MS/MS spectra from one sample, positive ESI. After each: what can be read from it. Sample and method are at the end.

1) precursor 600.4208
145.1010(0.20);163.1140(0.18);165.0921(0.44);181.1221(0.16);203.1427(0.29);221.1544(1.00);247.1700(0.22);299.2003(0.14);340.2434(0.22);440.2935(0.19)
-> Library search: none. No confident formula. Fragments with one fitting formula: 165.0921 C10H13O2+, 145.1010 C11H13+. RT = 12.2 min

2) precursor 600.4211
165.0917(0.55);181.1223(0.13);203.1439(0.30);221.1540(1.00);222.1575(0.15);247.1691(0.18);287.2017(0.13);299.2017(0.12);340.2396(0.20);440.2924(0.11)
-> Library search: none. No confident formula. RT = 12.2 min

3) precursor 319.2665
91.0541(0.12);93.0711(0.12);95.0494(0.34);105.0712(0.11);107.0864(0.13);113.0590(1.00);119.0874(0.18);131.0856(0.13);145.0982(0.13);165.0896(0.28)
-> The ion is C21H35O2+. A better scan would help confirm this. RT = 8.9 min

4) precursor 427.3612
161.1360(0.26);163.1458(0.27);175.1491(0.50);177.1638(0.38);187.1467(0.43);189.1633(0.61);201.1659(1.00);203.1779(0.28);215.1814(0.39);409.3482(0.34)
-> The ion is C29H47O2+. A better scan would help confirm this. RT = 11.2 min

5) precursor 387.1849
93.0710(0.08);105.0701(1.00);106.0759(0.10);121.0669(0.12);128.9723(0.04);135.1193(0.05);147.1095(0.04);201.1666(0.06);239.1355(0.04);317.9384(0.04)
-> Likely formula C22H26O6 ([M+H]+, ion C22H27O6+). A better scan would help confirm this. RT = 4.8 min.
Structure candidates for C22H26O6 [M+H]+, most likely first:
46% Cc1ccc(C2OC3COC(c4ccc(C)cc4)OC3C(C(O)CO)O2)cc1
5% Cc1ccc(C2OCC(C3OC(c4ccc(C)cc4)OC3C(O)CO)O2)cc1
3% Cc1ccc(C2OCC(C(O)C(O)C3COC(c4ccc(C)cc4)O3)O2)cc1
46% none of these

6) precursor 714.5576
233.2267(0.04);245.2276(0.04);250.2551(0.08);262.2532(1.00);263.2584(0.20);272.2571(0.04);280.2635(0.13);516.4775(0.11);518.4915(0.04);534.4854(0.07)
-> Likely formula C40H75NO9 ([M+H]+, ion C40H76NO9+). Class: Sphingolipids. RT = 14.1 min

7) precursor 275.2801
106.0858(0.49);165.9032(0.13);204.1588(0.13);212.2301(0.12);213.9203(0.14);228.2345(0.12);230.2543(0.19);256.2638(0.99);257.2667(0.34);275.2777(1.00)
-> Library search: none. No confident formula. RT = 4.8 min

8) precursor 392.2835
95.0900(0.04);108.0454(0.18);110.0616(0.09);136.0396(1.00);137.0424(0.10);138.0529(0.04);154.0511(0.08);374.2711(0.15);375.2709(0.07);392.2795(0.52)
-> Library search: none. Ranked ion formulas (unconfirmed): C23H38NO4+ 0.94. If C23H38NO4+: peaks explained: 374.2711 C23H36NO3+, 154.0511 C7H8NO3+, 136.0396 C7H6NO2+, 108.0454 C6H6NO+. Losses from the precursor: H2O to 374.2711. RT = 11.2 min

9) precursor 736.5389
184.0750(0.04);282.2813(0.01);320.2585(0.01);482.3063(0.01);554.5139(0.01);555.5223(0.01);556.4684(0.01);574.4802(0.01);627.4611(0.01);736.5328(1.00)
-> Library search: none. No confident formula. Losses from the precursor: C6H10O5 to 574.4802, C6H12O6 to 556.4684. RT = 14.1 min

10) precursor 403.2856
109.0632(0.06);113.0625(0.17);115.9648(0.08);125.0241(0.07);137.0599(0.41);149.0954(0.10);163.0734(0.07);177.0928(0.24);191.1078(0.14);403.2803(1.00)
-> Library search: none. No confident formula. Fragments with one fitting formula: 125.0241 C6H5O3+. RT = 11.5 min

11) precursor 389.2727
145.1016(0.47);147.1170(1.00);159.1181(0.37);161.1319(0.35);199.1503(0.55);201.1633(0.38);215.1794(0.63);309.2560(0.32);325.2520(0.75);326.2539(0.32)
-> Fragment formulas: 325.2520 C23H33O+, 215.1794 C16H23+, 147.1170 C11H15+. [M+H]+ of C24H36O4; a weak lead is 3,12-Diketocholanic acid, CC(CCC(=O)O)C1CCC2C3CCC4CC(=O)CCC4(C)C3CC(=O)C12C or something close to it. Class: Steroids and steroid derivatives. RT = 5.6 min.
Structure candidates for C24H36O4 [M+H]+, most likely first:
39% 3,12-Diketocholanic acid, CC(CCC(=O)O)C1CCC2C3CCC4CC(=O)CCC4(C)C3CC(=O)C12C
3% 7,12-Dioxo-5beta-cholan-24-oic acid, CC(CCC(=O)O)C1CCC2C3C(=O)CC4CCCCC4(C)C3CC(=O)C12C
58% none of these

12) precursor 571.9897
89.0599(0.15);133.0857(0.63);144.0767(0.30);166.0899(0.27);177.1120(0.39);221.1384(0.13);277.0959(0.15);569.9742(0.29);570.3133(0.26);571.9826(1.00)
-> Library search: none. No confident formula. Fragments with one fitting formula: 144.0767 C5H10N3O2+, 89.0599 C4H9O2+. Often a marker: 89.0599 (polyethylene glycol unit); isomers are possible. RT = 3.3 min

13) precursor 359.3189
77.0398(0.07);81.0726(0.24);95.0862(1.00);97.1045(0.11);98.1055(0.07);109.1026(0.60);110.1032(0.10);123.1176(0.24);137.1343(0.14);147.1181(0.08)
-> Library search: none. No confident formula. Fragments with one fitting formula: 123.1176 C9H15+, 95.0862 C7H11+. RT = 11.5 min

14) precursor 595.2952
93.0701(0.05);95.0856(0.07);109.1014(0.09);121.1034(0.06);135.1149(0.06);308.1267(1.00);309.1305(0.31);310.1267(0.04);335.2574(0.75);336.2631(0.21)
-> Fragment formulas: 335.2574 C21H35O3+, 109.1014 C8H13+. Tentatively the lipid LPI 18:3 (C27H47O12P, [M+H]+). RT = 5.3 min

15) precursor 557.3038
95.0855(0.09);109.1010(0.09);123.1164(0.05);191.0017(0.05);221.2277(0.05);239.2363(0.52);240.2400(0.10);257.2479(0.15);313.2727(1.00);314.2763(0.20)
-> Peaks explained: 313.2727 C19H37O3+, 239.2363 C16H31O+. Tentatively the lipid SQMG 16:0 (C25H48O11S, [M+H]+). RT = 6.7 min

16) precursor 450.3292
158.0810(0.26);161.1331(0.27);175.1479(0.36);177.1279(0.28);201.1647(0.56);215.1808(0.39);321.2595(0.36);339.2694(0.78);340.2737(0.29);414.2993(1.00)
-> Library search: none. No confident formula. Fragments with one fitting formula: 161.1331 C12H17+. RT = 4.9 min

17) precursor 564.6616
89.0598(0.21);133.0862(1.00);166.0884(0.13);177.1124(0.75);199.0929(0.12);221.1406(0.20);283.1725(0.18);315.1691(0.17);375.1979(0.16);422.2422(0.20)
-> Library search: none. No confident formula. Fragments with one fitting formula: 133.0862 C6H13O3+, 89.0598 C4H9O2+. Often a marker: 133.0862 (polyethylene glycol unit), 89.0598 (polyethylene glycol unit); isomers are possible. RT = 3.3 min

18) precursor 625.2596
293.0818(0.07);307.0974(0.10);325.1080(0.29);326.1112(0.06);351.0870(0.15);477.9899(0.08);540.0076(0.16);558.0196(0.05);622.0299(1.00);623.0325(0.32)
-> Assigned ions: 351.0870 C20H15O6+, 325.1080 C19H17O5+, 307.0974 C19H15O4+, 293.0818 C18H13O4+. The ion is C36H37N2O8+. Much of the strong signal is not assigned to this ion. RT = 4.1 min

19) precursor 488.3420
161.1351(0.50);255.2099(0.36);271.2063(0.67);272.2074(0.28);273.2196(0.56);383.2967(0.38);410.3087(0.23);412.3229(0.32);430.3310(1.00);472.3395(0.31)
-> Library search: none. No confident formula. RT = 3.9 min

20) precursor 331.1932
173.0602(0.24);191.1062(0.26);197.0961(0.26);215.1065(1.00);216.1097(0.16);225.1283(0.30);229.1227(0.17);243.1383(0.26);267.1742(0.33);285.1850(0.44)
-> Fragments: 285.1850 C19H25O2+, 267.1742 C19H23O+, 215.1065 C14H15O2+. [M+H]+ of C20H26O4; a weak lead is CC(C)c1cc(O)c2c(c1O)C1CC3C(C)(C)CCCC23C(=O)O1 or something close to it. Class: Prenol lipids. RT = 6.3 min.
Structure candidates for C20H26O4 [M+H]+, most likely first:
30% Carnosol, CC(C)c1cc2c(c(O)c1O)C13CCCC(C)(C)C1CC2OC3=O
5% CC(C)c1cc2c(c(O)c1O)C1C3CCC(C)(C)C1CC2OC3=O
4% CC(C)c1cc(O)c2c(c1O)C1CC3C(C)(C)CCCC23C(=O)O1
3% CC(C)C1=CC(=O)C2=C(CCC3C(C)(C)CCCC23C(=O)O)C1=O
58% none of these

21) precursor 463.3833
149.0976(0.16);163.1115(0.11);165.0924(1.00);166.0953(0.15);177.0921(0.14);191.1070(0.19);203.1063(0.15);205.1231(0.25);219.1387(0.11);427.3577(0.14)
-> Likely formula C29H50O4 ([M+H]+, ion C29H51O4+). RT = 11.3 min

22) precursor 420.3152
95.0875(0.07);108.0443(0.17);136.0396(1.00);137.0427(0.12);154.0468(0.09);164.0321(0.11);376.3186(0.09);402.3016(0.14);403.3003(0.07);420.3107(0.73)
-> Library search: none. Ranked ion formulas (unconfirmed): C25H42NO4+ 0.92. If C25H42NO4+: main product ions: 402.3016 C25H40NO3+, 136.0396 C7H6NO2+, 108.0443 C6H6NO+. Losses from the precursor: H2O to 402.3016. RT = 12.6 min

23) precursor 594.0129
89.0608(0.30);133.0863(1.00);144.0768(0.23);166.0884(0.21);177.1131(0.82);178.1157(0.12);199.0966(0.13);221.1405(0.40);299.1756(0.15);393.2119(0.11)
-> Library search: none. No confident formula. Fragments with one fitting formula: 144.0768 C5H10N3O2+, 133.0863 C6H13O3+. Often a marker: 133.0863 (polyethylene glycol unit); isomers are possible. RT = 3.4 min

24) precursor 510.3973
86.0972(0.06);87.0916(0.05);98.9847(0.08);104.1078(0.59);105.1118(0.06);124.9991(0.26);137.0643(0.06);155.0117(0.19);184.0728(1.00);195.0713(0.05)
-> Fragment formulas: 184.0728 C5H15NO4P+, 124.9991 C2H6O4P+, 104.1078 C5H14NO+, 98.9847 H4O4P+, 86.0972 C5H12N+. Tentatively the lipid LPC O-18:0 (C26H56NO6P, [M+H]+). RT = 9.0 min

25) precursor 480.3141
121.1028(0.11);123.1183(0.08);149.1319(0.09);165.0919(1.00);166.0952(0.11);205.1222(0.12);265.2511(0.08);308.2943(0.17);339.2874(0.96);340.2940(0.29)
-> The ion is C23H47NO7P+. A better scan would help confirm this. RT = 7.1 min

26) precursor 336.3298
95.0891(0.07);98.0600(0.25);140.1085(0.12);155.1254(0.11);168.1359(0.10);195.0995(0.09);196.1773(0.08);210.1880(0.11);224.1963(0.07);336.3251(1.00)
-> The ion is C22H42NO+. A better scan would help confirm this. RT = 13.2 min

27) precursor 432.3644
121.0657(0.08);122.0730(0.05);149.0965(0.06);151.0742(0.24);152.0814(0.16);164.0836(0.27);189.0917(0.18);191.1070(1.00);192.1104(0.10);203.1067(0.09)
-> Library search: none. Ranked ion formulas (unconfirmed): C24H51NO3P+ 0.11. Fragments with one fitting formula: 152.0814 C7H10N3O+, 149.0965 C10H13O+, 121.0657 C8H9O+. RT = 13.9 min

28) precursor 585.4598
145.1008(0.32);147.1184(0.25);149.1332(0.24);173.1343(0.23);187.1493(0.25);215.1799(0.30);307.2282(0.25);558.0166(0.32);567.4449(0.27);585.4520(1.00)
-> The ion is C37H61O5+. Class: Glycerolipids. RT = 13.7 min

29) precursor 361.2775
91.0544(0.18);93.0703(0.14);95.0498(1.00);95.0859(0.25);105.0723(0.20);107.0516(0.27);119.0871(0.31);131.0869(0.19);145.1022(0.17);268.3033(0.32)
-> Tentative composition C23H37O3+. Another ion of the same compound would help confirm this. RT = 10.5 min

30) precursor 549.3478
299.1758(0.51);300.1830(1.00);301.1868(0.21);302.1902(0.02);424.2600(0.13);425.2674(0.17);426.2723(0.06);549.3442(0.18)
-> Likely formula C32H44N4O4 ([M+H]+, ion C32H45N4O4+). Class: Tetrapyrroles and derivatives. A better scan would help confirm this. RT = 3.7 min

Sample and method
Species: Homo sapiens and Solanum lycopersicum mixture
Mass spectrometer: maXis
Study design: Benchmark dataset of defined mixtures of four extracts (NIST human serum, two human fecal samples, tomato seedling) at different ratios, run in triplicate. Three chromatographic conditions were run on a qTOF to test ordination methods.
Run details: material: mixture of human serum (NIST SRM 1950), human fecal extracts and tomato seedling extract; extract: 70/30 methanol/water, SPE Oasis HLB; serum percent: 20
Study: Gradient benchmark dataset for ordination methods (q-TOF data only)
